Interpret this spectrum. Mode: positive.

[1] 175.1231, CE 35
# up to 10%
69.9051 119.0857 [C9H11+ (C2H4N2 lost)] 127.8383 128.0460 133.1012 [C10H13+ (CH2N2 lost)] 160.0995 [C10H12N2+•]
# over 70%
175.1232 [precursor]
Best ion formula, uncertain: C11H15N2+. It comes off at 40 s.
Structure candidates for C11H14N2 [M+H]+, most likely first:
  2-but-1-en-2-yl-6-ethenylpyridin-3-amine, C=Cc1ccc(N)c(C(=C)CC)n1 0.05
  4,5,6,7-tetramethyl-2H-benzimidazole, Cc1c(C)c(C)c2c(c1C)=NCN=2 0.04
  methyl-(2,4,5-trimethylphenyl)cyanamide, Cc1cc(C)c(N(C)C#N)cc1C 0.03
  not listed 0.88

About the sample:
Mass spectrometer: Q Exactive
Preparation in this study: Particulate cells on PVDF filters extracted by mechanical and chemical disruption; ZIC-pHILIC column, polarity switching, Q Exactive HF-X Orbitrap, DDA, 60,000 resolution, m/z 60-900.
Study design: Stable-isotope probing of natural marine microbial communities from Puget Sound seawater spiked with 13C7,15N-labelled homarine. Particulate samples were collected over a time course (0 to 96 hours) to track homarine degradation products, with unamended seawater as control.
Sample: method: HILIC positive mode DDA; run type: pooled QC; material: Marine particulate matter
Project: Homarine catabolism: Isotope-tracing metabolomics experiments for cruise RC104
